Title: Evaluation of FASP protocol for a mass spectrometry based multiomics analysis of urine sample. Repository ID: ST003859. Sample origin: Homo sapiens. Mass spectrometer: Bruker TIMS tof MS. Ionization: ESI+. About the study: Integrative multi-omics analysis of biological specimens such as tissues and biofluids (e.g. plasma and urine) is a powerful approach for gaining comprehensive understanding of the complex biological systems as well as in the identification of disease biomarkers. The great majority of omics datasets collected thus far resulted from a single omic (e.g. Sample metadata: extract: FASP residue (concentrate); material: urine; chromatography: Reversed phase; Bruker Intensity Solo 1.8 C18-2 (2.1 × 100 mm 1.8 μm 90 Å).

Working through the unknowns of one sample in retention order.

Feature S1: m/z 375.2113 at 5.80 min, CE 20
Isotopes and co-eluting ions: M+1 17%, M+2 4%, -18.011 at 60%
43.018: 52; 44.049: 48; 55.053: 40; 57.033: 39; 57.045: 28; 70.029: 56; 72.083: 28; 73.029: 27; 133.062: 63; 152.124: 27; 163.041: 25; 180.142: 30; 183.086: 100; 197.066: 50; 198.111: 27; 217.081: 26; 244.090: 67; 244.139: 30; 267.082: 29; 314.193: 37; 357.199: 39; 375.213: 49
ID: By mass alone: 57.045 C2H5N2+, 57.033 C3H5O+, 44.049 C2H6N+, 43.018 C2H3O+.

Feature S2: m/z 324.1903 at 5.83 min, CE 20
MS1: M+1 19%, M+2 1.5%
42.034: 14 "C2H4N+"; 44.050: 13; 55.055: 9 "C4H7+"; 58.065: 7 "C3H8N+"; 60.081: 57 "C3H10N+"; 66.035: 8; 69.069: 7 "C5H9+"; 70.065: 27 "C4H8N+"; 85.028: 62 "C4H5O2+"; 107.060: 23 "C6H7N2+"; 135.092: 79 "C8H11N2+ loss of C8H15NO4"; 136.094: 13; 144.100: 11; 145.105: 8; 147.055: 25 "C8H7N2O+ loss of C8H19NO3"; 163.086: 100 "C9H11N2O+ loss of C7H15NO3"; 181.097: 30 "C9H13N2O2+ loss of C7H13NO2"; 182.100: 11; 191.118: 8; 195.114: 9; 265.117: 61 "C13H17N2O4+ loss of C3H9N"; 324.189: 72 "C16H26N3O4+ precursor"
ID: Tentative composition C16H26N3O4+. Confidence 0.65.

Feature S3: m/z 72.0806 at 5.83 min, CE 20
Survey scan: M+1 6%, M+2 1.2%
42.034: 47 "C2H4N+ loss of C2H6"; 57.057: 100
ID: The ion is C4H10N+. A better scan would help confirm this. Confidence 0.98.
Possible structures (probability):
- Dimethylethanolamine, CN(C)CCO as [M+H-H2O]+ 0.16
- 1,2-dimethylaziridine, CC1CN1C as [M+H]+ 0.03
- none of these 0.81

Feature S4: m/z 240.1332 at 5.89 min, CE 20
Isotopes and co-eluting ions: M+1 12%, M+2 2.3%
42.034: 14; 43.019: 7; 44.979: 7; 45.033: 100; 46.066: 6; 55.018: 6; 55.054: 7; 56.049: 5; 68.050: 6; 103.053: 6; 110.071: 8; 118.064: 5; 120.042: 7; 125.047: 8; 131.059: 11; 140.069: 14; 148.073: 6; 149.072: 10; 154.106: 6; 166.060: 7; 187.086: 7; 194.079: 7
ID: By mass alone: 110.071 C5H8N3+, 103.053 C8H7+, 56.049 C3H6N+, 55.054 C4H7+, 45.033 C2H5O+, 42.034 C2H4N+. Candidate ion formulas, none certain: C11H18N3O3+ (score 0.24, explains 43%).

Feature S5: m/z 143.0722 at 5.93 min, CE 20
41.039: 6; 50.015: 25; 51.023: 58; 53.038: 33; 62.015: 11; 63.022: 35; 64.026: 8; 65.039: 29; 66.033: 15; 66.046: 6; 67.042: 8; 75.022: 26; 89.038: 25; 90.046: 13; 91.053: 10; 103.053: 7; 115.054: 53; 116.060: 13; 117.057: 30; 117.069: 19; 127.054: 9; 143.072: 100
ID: By mass alone: 115.054 C9H7+, 89.038 C7H5+, 65.039 C5H5+.

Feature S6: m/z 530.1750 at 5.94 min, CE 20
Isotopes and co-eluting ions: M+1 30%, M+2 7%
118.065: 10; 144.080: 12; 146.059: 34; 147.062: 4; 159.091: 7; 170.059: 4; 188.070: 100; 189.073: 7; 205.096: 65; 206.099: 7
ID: By mass alone: 159.091 C10H11N2+, 144.080 C10H10N+, 118.065 C8H8N+.

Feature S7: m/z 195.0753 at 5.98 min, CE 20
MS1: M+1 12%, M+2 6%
41.038: 22 "C3H5+ loss of C6H6N2O3"; 43.018: 7 "C2H3O+ loss of C7H8N2O2"; 43.055: 15 "C3H7+ loss of C6H4N2O3"; 45.036: 8; 51.022: 10 "C4H3+ loss of C5H8N2O3"; 53.002: 10 "C3HO+ loss of C6H10N2O2"; 53.039: 19 "C4H5+ loss of C5H6N2O3"; 55.053: 9 "C4H7+ loss of C5H4N2O3"; 55.066: 10; 65.038: 100 "C5H5+ loss of C4H6N2O3"; 66.041: 10; 67.054: 8 "C5H7+ loss of C4H4N2O3"; 76.017: 8; 80.050: 16 "C5H6N+ loss of C4H5NO3"; 92.049: 22 "C6H6N+ loss of C3H5NO3"; 94.025: 7; 120.045: 16; 121.049: 9; 139.075: 8 "C8H11O2+ loss of CN2O"; 140.033: 15; 154.084: 9; 177.102: 12
ID: [M+H]+ of C9H10N2O3; best candidate, uncertain: 4-Aminohippuric acid, Nc1ccc(C(=O)NCC(=O)O)cc1. Confidence 0.62.
Possible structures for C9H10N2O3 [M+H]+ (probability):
- 4-Aminohippuric acid, Nc1ccc(C(=O)NCC(=O)O)cc1 0.62
- Cc1ccnc(C(=O)OC(=O)CN)c1 0.05
- 2-Aminohippuric acid, Nc1ccccc1C(=O)NCC(=O)O 0.05
- none of these 0.28

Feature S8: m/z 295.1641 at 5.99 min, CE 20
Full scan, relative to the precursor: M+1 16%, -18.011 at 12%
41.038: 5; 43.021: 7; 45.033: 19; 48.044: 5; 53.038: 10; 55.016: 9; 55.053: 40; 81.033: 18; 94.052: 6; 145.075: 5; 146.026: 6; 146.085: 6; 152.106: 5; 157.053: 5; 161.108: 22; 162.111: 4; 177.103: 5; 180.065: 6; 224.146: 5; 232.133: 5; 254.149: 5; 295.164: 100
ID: By mass alone: 145.075 C9H9N2+, 81.033 C5H5O+, 55.053 C4H7+, 53.038 C4H5+, 45.033 C2H5O+.

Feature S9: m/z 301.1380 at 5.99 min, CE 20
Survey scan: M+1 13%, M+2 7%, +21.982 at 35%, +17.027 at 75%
41.039: 36 "C3H5+"; 44.050: 86 "C2H6N+"; 45.034: 51 "C2H5O+"; 55.054: 43 "C4H7+"; 56.050: 92 "C3H6N+"; 65.038: 33 "C5H5+"; 67.055: 32 "C5H7+"; 81.070: 48 "C6H9+"; 82.072: 25; 84.044: 70 "C4H6NO+"; 85.027: 32 "C4H5O2+"; 109.063: 48 "C7H9O+ loss of C6H12N2O5"; 115.052: 24; 127.074: 40 "C7H11O2+ loss of C6H10N2O4"; 130.048: 98 "C5H8NO3+ loss of C8H13NO3"; 137.059: 100 "C8H9O2+ loss of C5H12N2O4"; 141.091: 24 "C8H13O2+ loss of C5H8N2O4"; 147.076: 49 "C5H11N2O3+ loss of C8H10O3"; 154.085: 31 "C8H12NO2+ loss of C5H9NO4"; 155.069: 41 "C8H11O3+ loss of C5H10N2O3"; 172.096: 33 "C8H14NO3+ loss of C5H7NO3"; 225.113: 40
ID: Tentative composition C13H21N2O6+. Confidence 0.74.

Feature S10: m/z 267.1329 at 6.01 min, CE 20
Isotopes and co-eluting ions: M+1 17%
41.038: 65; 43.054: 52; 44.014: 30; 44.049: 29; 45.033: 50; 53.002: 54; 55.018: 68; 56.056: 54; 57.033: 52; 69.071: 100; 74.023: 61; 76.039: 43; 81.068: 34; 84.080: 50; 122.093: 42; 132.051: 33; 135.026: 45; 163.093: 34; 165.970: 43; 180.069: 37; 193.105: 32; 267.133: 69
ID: Tentative composition C13H19N2O4+. The call may need more than this one scan.

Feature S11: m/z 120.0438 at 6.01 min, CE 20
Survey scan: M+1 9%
41.026: 4; 41.039: 7; 50.016: 4; 53.000: 5; 54.011: 5; 65.004: 4; 65.038: 100 "C5H5+ loss of C2HNO"; 66.043: 7; 92.047: 17
ID: Likely 2-Aminobenzoic acid, Nc1ccccc1C(=O)O (C7H7NO2, [M+H-H2O]+). A better scan would help confirm this. Confidence 0.88.
Possible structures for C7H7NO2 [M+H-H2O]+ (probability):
- 2-Aminobenzoic acid, Nc1ccccc1C(=O)O 0.88
- none of these 0.12

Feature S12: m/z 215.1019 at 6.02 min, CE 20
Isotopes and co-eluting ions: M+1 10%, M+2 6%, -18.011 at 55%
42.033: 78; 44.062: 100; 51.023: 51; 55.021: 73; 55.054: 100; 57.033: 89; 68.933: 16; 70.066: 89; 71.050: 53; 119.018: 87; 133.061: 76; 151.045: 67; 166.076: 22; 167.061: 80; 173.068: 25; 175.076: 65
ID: By mass alone: 57.033 C3H5O+, 55.054 C4H7+, 51.023 C4H3+. Candidate ion formulas, none certain: C9H15N2O4+ (score 0.29, explains 39%).

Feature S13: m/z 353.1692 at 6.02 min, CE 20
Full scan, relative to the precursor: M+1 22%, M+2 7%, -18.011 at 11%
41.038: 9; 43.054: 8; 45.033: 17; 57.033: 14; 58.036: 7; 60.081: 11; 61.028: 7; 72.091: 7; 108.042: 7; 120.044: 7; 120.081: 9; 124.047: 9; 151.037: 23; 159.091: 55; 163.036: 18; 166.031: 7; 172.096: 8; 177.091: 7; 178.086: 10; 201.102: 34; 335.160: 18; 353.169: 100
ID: Mass differences fit H2O to 335.160. By mass alone: 172.096 C8H14NO3+, 159.091 C10H11N2+, 60.081 C3H10N+, 57.033 C3H5O+, 45.033 C2H5O+, 43.054 C3H7+, 41.038 C3H5+. Possible markers: 159.091 (tryptophan immonium).

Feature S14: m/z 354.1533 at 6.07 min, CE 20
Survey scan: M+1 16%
44.049: 6 "C2H6N+"; 53.039: 4 "C4H5+"; 58.064: 4; 60.081: 23 "C3H10N+"; 67.054: 7 "C5H7+"; 85.028: 5 "C4H5O2+"; 123.044: 3; 145.049: 4; 151.039: 100 "C8H7O3+"; 152.041: 6; 159.090: 4; 162.054: 3; 177.074: 4; 354.154: 66 "C17H24NO7+ precursor"
ID: C17H24NO7+; most likely C17H23NO7 as [M+H]+. No structure assigned. Confidence 0.72.

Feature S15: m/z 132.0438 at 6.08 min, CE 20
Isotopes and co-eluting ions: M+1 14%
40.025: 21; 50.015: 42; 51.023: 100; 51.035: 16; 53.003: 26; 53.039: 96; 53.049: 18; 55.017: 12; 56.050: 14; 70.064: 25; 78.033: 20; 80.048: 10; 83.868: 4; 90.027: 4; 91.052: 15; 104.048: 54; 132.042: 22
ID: Tentative composition C8H6NO+.

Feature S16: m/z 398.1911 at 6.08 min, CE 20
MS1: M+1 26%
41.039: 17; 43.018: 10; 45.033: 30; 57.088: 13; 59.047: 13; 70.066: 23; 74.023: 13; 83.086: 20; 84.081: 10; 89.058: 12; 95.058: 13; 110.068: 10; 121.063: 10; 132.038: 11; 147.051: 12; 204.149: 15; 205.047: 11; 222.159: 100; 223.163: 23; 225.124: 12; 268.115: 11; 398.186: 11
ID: By mass alone: 84.081 C5H10N+, 74.023 C2H4NO2+, 45.033 C2H5O+, 43.018 C2H3O+, 41.039 C3H5+.

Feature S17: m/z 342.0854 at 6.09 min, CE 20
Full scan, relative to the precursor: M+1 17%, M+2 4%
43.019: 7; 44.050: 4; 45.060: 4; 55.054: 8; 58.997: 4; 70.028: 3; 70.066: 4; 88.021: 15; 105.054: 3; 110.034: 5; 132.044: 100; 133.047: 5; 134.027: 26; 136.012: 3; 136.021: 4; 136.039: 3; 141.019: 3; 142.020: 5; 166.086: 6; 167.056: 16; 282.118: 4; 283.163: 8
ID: By mass alone: 55.054 C4H7+.

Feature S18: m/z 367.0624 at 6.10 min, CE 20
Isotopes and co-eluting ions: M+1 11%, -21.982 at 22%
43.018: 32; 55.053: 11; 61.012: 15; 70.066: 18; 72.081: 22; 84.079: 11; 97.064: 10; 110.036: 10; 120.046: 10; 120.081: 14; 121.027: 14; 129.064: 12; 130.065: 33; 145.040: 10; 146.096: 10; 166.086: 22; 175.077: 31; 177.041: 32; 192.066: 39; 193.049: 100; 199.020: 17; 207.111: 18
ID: By mass alone: 166.086 C9H12NO2+, 146.096 C10H12N+, 130.065 C9H8N+, 72.081 C4H10N+, 43.018 C2H3O+. Possible markers: 130.065 (indole methylene).

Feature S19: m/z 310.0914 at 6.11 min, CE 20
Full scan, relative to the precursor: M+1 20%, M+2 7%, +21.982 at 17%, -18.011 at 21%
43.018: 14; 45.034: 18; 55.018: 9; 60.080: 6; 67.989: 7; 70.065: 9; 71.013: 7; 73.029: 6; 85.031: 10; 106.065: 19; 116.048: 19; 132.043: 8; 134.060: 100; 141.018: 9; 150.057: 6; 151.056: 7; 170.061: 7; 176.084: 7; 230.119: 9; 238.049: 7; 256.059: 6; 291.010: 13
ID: Mass differences fit C6H8O6 to 134.060. By mass alone: 141.018 C6H5O4+, 106.065 C7H8N+, 73.029 C3H5O2+, 71.013 C3H3O2+, 70.065 C4H8N+, 43.018 C2H3O+. Candidate ion formulas, none certain: C14H16NO7+ (score 0.46, explains 46%).

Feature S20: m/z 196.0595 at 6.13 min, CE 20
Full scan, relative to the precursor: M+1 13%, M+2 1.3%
40.996: 3; 41.039: 14 "C3H5+ loss of C6H5NO4"; 42.022: 4; 43.041: 3; 43.054: 3; 45.035: 4; 55.018: 13 "C3H3O+ loss of C6H7NO3"; 65.039: 33 "C5H5+ loss of C4H5NO4"; 74.005: 5; 121.028: 100 "C7H5O2+ loss of C2H5NO2"; 122.059: 3; 151.087: 8; 196.057: 4
ID: The ion is C9H10NO4+. A better scan would help confirm this. Confidence 0.98.

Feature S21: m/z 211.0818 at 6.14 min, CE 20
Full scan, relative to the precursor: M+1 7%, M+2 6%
42.034: 100 "C2H4N+ loss of C6H7N3O3"; 44.050: 10; 54.034: 7 "C3H4N+ loss of C5H7N3O3"; 55.042: 8; 55.054: 14 "C4H7+ loss of C4H4N4O3"; 56.036: 15; 57.044: 51 "C2H5N2+ loss of C6H6N2O3"; 58.029: 14 "C2H4NO+ loss of C6H7N3O2"; 67.028: 13 "C3H3N2+ loss of C5H8N2O3"; 69.071: 9 "C5H9+ loss of C3H2N4O3"; 81.032: 8 "C5H5O+ loss of C3H6N4O2"; 96.043: 20; 105.052: 9; 111.094: 10; 112.085: 7; 122.060: 8 "C7H8NO+ loss of CH3N3O2"; 126.065: 18 "C5H8N3O+ loss of C3H3NO2"; 151.059: 8; 154.060: 41 "C6H8N3O2+ loss of C2H3NO"; 164.102: 7; 196.057: 15; 211.082: 51 "C8H11N4O3+ precursor"
ID: [M+H]+ of C8H10N4O3; best candidate, uncertain: 1,3,7-trimethyluric acid, Cn1c(=O)c2c(nc(O)n2C)n(C)c1=O. Confidence 0.56.
Possible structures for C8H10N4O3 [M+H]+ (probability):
- 1,3,7-trimethyluric acid, Cn1c(=O)c2c(nc(O)n2C)n(C)c1=O 0.56
- 1,3,9-trimethyluric acid, Cn1c(=O)c2[nH]c(=O)n(C)c2n(C)c1=O 0.25
- 1,7,9-trimethyl-3H-purine-2,6,8-trione, Cn1c(=O)[nH]c2c(c1=O)n(C)c(=O)n2C 0.04
- none of these 0.15

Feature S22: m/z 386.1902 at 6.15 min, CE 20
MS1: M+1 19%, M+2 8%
40.025: 4; 44.050: 4; 46.065: 5 "C2H8N+"; 95.060: 13 "C5H7N2+"; 112.085: 8; 121.026: 4; 146.060: 3; 149.060: 5 "C9H9O2+"; 192.148: 7 "C11H18N3+ loss of C6H10O7"; 210.159: 100 "C11H20N3O+ loss of C6H8O6"; 211.162: 4; 386.192: 4 "C17H28N3O7+ precursor"
ID: C17H28N3O7+; most likely C17H27N3O7 as [M+H]+. No structure assigned. Class: Organooxygen compounds. A better scan would help confirm this. Confidence 0.75.
Possible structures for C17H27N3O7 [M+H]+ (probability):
- CCCCCC(=O)NCCc1cncn1C1OC(C(=O)O)C(O)C(O)C1O (in silico) 0.15
- none of these 0.85
